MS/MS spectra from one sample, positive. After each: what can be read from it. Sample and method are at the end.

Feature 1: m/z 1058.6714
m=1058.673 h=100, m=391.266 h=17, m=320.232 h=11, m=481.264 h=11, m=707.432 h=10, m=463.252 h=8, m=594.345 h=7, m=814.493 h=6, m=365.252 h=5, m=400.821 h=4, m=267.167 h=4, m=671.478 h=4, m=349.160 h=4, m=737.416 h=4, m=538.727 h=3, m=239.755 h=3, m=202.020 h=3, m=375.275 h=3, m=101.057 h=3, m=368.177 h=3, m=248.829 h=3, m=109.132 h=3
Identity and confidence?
Likely formula C53H93N7O13 ([M+Na]+, ion C53H93N7NaO13+). Likely class: Peptidomimetics. (p = 0.95). Retention time: 5.7 min.
Peak assignments: 320.232 C16H31N3NaO2+; 1058.673 C53H93N7NaO13+ (precursor)
Ranked candidates for C53H93N7O13 [M+Na]+: Surfactin C, CC(C)CCCCCCCCCC1CC(O)=NC(CCC(=O)O)C(O)=NC(CC(C)C)C(O)=NC(CC(C)C)C(O)=NC(C(C)C)C(O)=NC(CC(=O)O)C(O)=NC(CC(C)C)C(O)=NC(CC(C)C)C(=O)O1 (0.18); CC(C)CCCCCCCCCCC1OC(=O)C(CC(C)C)NC(=O)C(CC(C)C)NC(=O)C(CC(=O)O)NC(=O)C(C(C)C)NC(=O)C(CC(C)C)NC(=O)C(CC(C)C)NC(=O)C(CCC(=O)O)NC1=O (0.10); CCCCCCCCCCCCC1CC(=O)NC(CCC(=O)O)C(=O)NC(CC(C)C)C(=O)NC(CC(C)C)C(=O)NC(C(C)C)C(=O)NC(CC(=O)O)C(=O)NC(CC(C)C)C(=O)NC(CC(C)C)C(=O)O1 (0.07); CCC(C)CCCCCCCCC1CC(O)=NC(CCC(=O)O)C(O)=NC(CC(C)C)C(O)=NC(CC(C)C)C(O)=NC(C(C)C)C(O)=NC(CC(=O)O)C(O)=NC(CC(C)C)C(O)=NC(CC(C)C)C(=O)O1 (0.06); CCC(C)CCCCCCCCC1CC(=O)NC(CCC(=O)O)C(=O)NC(CC(C)C)C(=O)NC(CC(C)C)C(=O)NC(C(C)C)C(=O)NC(CC(=O)O)C(=O)NC(CC(C)C)C(=O)NC(C(C)CC)C(=O)O1 (0.05); none of these (0.54)

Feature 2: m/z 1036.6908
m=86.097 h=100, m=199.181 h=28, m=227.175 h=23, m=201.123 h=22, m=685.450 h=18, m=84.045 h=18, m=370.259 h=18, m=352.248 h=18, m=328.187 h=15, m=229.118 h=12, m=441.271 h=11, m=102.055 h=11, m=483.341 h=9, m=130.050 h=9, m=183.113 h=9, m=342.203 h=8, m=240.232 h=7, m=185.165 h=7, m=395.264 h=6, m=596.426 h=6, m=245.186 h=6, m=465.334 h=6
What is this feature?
Likely formula C53H93N7O13 ([M+H]+, ion C53H94N7O13+). Likely class: Peptidomimetics. (p = 1.00). Retention time: 5.8 min.
Peak assignments: 84.045 C4H6NO+; 86.097 C5H12N+; 102.055 C4H8NO2+; 130.050 C5H8NO3+; 183.113 C9H15N2O2+; 185.165 C10H21N2O+; 199.181 C11H23N2O+; 201.123 C9H17N2O3+; 227.175 C12H23N2O2+; 229.118 C10H17N2O4+; 240.232 C15H30NO+; 245.186 C12H25N2O3+
Ranked candidates for C53H93N7O13 [M+H]+: Surfactin C, CC(C)CCCCCCCCCC1CC(O)=NC(CCC(=O)O)C(O)=NC(CC(C)C)C(O)=NC(CC(C)C)C(O)=NC(C(C)C)C(O)=NC(CC(=O)O)C(O)=NC(CC(C)C)C(O)=NC(CC(C)C)C(=O)O1 (0.30); CCCCCCCCCCCCC1CC(=O)NC(CCC(=O)O)C(=O)NC(CC(C)C)C(=O)NC(CC(C)C)C(=O)NC(C(C)C)C(=O)NC(CC(=O)O)C(=O)NC(CC(C)C)C(=O)NC(CC(C)C)C(=O)O1 (0.15); CC(C)CCCCCCCCCCC1OC(=O)C(CC(C)C)NC(=O)C(CC(C)C)NC(=O)C(CC(=O)O)NC(=O)C(C(C)C)NC(=O)C(CC(C)C)NC(=O)C(CC(C)C)NC(=O)C(CCC(=O)O)NC1=O (0.07); CCC(C)CCCCCCCCC1CC(O)=NC(CCC(=O)O)C(O)=NC(CC(C)C)C(O)=NC(CC(C)C)C(O)=NC(C(C)C)C(O)=NC(CC(=O)O)C(O)=NC(CC(C)C)C(O)=NC(CC(C)C)C(=O)O1 (0.06); CCC(C)CCCCCCCCC1CC(=O)NC(CCC(=O)O)C(=O)NC(CC(C)C)C(=O)NC(CC(C)C)C(=O)NC(C(C)C)C(=O)NC(CC(=O)O)C(=O)NC(CC(C)C)C(=O)NC(C(C)CC)C(=O)O1 (0.05); none of these (0.37)

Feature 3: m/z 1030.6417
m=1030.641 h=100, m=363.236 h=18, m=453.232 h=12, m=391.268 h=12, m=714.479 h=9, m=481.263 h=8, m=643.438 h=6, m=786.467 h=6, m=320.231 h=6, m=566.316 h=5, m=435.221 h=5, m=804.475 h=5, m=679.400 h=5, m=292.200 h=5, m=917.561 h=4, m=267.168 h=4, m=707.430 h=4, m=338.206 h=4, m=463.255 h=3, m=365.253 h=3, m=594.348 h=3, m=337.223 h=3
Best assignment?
Likely formula C51H89N7O13 ([M+Na]+, ion C51H89N7NaO13+). Likely class: Peptidomimetics. This scan alone may not settle the call. (p = 0.89). Retention time: 5.6 min.
Peak assignments: 292.200 C14H27N3NaO2+; 786.467 C41H64N5O10+; 1030.641 C51H89N7NaO13+ (precursor)
Ranked candidates for C51H89N7O13 [M+Na]+: Surfactin A, CC(C)CCCCCCCC1CC(=O)NC(CCC(=O)O)C(=O)NC(CC(C)C)C(=O)NC(CC(C)C)C(=O)NC(C(C)C)C(=O)NC(CC(=O)O)C(=O)NC(CC(C)C)C(=O)NC(CC(C)C)C(=O)O1 (0.21); CCC(C)C1NC(=O)C(CC(C)C)NC(=O)C(CC(=O)O)NC(=O)C(C(C)C)NC(=O)C(CC(C)C)NC(=O)C(CC(C)C)NC(=O)C(CCC(=O)O)NC(=O)CC(CCCCCCCC(C)C)OC1=O (0.12); CCC(C)CCCCCCC1CC(=O)NC(CCC(=O)O)C(=O)NC(CC(C)C)C(=O)NC(CC(C)C)C(=O)NC(C(C)C)C(=O)NC(CC(=O)O)C(=O)NC(CC(C)C)C(=O)NC(C(C)CC)C(=O)O1 (0.12); Gageostatin C, CCC(C)CC(C)CCCC=CC(=O)NC(CCC(=O)O)C(=O)NC(CC(C)C)C(=O)NC(CC(C)C)C(=O)NC(C(=O)NC(CC(=O)O)C(=O)NC(CC(C)C)C(=O)NC(CC(C)C)C(=O)O)C(C)C (0.10); CCC(C)CCCCCCC1CC(=O)NC(CCC(=O)O)C(=O)NC(CC(C)C)C(=O)NC(CC(C)C)C(=O)NC(C(C)C)C(=O)NC(CC(=O)O)C(=O)NC(CC(C)C)C(=O)NC(CC(C)C)C(=O)O1 (0.08); none of these (0.37)

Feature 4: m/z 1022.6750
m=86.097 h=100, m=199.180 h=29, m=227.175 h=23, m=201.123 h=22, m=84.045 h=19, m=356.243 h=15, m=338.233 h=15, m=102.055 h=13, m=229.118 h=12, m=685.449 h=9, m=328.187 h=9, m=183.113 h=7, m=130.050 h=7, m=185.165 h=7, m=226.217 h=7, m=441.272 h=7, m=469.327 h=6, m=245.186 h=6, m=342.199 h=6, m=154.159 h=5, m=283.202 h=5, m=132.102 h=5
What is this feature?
Likely formula C52H91N7O13 ([M+H]+, ion C52H92N7O13+). Likely class: Peptidomimetics. (p = 1.00). Retention time: 5.6 min.
Peak assignments: 84.045 C4H6NO+; 86.097 C5H12N+; 102.055 C4H8NO2+; 130.050 C5H8NO3+; 132.102 C6H14NO2+; 154.159 C10H20N+; 183.113 C9H15N2O2+; 185.165 C10H21N2O+; 199.180 C11H23N2O+; 201.123 C9H17N2O3+; 226.217 C14H28NO+; 227.175 C12H23N2O2+; 229.118 C10H17N2O4+; 245.186 C12H25N2O3+; 283.202 C15H27N2O3+; 342.199 C11H28N5O7+; 441.272 C21H37N4O6+
Ranked candidates for C52H91N7O13 [M+H]+: Surfactin B, CC(C)CCCCCCCCC1CC(=O)NC(CCC(=O)O)C(=O)NC(CC(C)C)C(=O)NC(CC(C)C)C(=O)NC(C(C)C)C(=O)NC(CC(=O)O)C(=O)NC(CC(C)C)C(=O)NC(CC(C)C)C(=O)O1 (0.30); CCC(C)CCCCCCCC1CC(=O)NC(CCC(=O)O)C(=O)NC(CC(C)C)C(=O)NC(CC(C)C)C(=O)NC(C(C)C)C(=O)NC(CC(=O)O)C(=O)NC(CC(C)C)C(=O)NC(CC(C)C)C(=O)O1 (0.17); CCC(C)C1NC(=O)C(CC(C)C)NC(=O)C(CC(=O)O)NC(=O)C(C(C)C)NC(=O)C(CC(C)C)NC(=O)C(CC(C)C)NC(=O)C(CCC(=O)O)NC(=O)CC(CCCCCCCCC(C)C)OC1=O (0.16); Surfactin, CCCCCCCCCCCC1CC(=O)NC(CCC(=O)O)C(=O)NC(CC(C)C)C(=O)NC(CC(C)C)C(=O)NC(C(C)C)C(=O)NC(CC(=O)O)C(=O)NC(CC(C)C)C(=O)NC(CC(C)C)C(=O)O1 (0.09); none of these (0.28)

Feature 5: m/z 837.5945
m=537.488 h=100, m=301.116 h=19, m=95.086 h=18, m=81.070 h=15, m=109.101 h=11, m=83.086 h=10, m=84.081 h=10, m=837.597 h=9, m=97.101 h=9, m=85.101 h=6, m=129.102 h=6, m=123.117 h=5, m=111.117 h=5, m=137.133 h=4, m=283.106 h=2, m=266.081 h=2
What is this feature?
Likely formula C43H85N2O11P ([M+H]+, ion C43H86N2O11P+). Likely class: Glycerophospholipids. (p = 0.82). Retention time: 5.6 min.
Peak assignments: 81.070 C6H9+; 83.086 C6H11+; 84.081 C5H10N+; 85.101 C6H13+; 95.086 C7H11+; 97.101 C7H13+; 109.101 C8H13+; 111.117 C8H15+; 123.117 C9H15+; 129.102 C6H13N2O+; 301.116 C9H22N2O7P+; 537.488 C34H65O4+; 837.597 C43H86N2O11P+ (precursor)
Ranked candidates for C43H85N2O11P [M+H]+: CCCCCCCCCCCCCCCC(=O)OC(COC(=O)CCCCCCCCCCCCCC)COP(=O)(O)OCC(O)COC(=O)C(N)CCCCN (0.17); CCCCCCCCCCCCCCCC(=O)OCC(COP(=O)(O)OCC(O)COC(=O)C(N)CCCCN)OC(=O)CCCCCCCCCCCCCC (in silico) (0.06); none of these (0.77)

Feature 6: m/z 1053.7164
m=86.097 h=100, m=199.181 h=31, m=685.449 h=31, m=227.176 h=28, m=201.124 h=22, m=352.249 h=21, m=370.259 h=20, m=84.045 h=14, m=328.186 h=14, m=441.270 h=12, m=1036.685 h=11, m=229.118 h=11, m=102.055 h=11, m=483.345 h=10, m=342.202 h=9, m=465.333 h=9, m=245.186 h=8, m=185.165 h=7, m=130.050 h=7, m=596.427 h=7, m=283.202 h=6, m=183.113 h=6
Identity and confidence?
Tentatively CCCCCCCCCCCCC1CC(=O)NC(CCC(=O)O)C(=O)NC(CC(C)C)C(=O)NC(CC(C)C)C(=O)NC(C(C)C)C(=O)NC(CC(=O)O)C(=O)NC(CC(C)C)C(=O)NC(CC(C)C)C(=O)O1 or a related isomer (C53H93N7O13, [M+NH4]+). Likely class: Peptidomimetics. (p = 0.52). Retention time: 5.7 min.
Peak assignments: 84.045 C4H6NO+; 86.097 C5H12N+; 102.055 C4H8NO2+; 130.050 C5H8NO3+; 183.113 C9H15N2O2+; 185.165 C10H21N2O+; 199.181 C11H23N2O+; 201.124 C9H17N2O3+; 227.176 C12H23N2O2+; 229.118 C10H17N2O4+; 245.186 C12H25N2O3+; 283.202 C15H27N2O3+; 328.186 C15H26N3O5+; 342.202 C16H28N3O5+
Ranked candidates for C53H93N7O13 [M+NH4]+: CCCCCCCCCCCCC1CC(=O)NC(CCC(=O)O)C(=O)NC(CC(C)C)C(=O)NC(CC(C)C)C(=O)NC(C(C)C)C(=O)NC(CC(=O)O)C(=O)NC(CC(C)C)C(=O)NC(CC(C)C)C(=O)O1 (0.06); Surfactin C, CC(C)CCCCCCCCCC1CC(O)=NC(CCC(=O)O)C(O)=NC(CC(C)C)C(O)=NC(CC(C)C)C(O)=NC(C(C)C)C(O)=NC(CC(=O)O)C(O)=NC(CC(C)C)C(O)=NC(CC(C)C)C(=O)O1 (0.06); none of these (0.88)

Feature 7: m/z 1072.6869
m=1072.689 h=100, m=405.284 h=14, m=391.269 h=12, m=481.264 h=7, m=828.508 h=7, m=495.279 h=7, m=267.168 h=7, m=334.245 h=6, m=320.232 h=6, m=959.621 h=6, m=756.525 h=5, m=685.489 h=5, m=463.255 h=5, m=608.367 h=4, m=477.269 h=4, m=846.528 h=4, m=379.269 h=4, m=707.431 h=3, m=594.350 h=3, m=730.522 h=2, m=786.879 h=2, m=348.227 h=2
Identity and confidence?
Likely Surfactin D, CC(C)CCCCCCCCCCC1CC(=O)NC(CCC(=O)O)C(=O)NC(CC(C)C)C(=O)NC(CC(C)C)C(=O)NC(C(C)C)C(=O)NC(CC(=O)O)C(=O)NC(CC(C)C)C(=O)NC(CC(C)C)C(=O)O1 or a close isomer (C54H95N7O13, [M+Na]+). Likely class: Peptidomimetics. (p = 0.88). Retention time: 5.8 min.
Peak assignments: 267.168 C12H24N2NaO3+; 320.232 C16H31N3NaO2+; 1072.689 C54H95N7NaO13+ (precursor)

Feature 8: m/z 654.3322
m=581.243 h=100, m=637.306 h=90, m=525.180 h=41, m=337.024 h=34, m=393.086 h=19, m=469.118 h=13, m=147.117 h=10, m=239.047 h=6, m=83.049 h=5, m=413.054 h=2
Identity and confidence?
[M+NH4]+ of C33H50O8P2; best candidate, uncertain: CC(C)(C)c1ccc(OP2(=O)OCC3(CO2)COP(=O)(Oc2ccc(C(C)(C)C)cc2C(C)(C)C)OC3)c(C(C)(C)C)c1. Likely class: Organic phosphoric acids and derivatives. (p = 0.66). Retention time: 5.6 min.
Peak assignments: 83.049 C5H7O+; 147.117 C11H15+; 239.047 C11H12O4P+; 337.024 C11H15O8P2+; 393.086 C15H23O8P2+; 469.118 C21H27O8P2+; 525.180 C25H35O8P2+; 581.243 C29H43O8P2+; 637.306 C33H51O8P2+
Ranked candidates for C33H50O8P2 [M+NH4]+: CC(C)(C)c1ccc(OP2(=O)OCC3(CO2)COP(=O)(Oc2ccc(C(C)(C)C)cc2C(C)(C)C)OC3)c(C(C)(C)C)c1 (0.66); none of these (0.34)

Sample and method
Species: Bacillus subtilis
Instrument: Q Exactive
Preparation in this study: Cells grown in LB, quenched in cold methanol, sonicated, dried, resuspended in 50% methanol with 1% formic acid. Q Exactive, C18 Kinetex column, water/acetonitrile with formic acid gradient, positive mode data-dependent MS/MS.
Sample metadata: treatment: pre-ST (never exposed to fungus); strain: ALBA01
Study: Bacillus-Fungus interaction IV
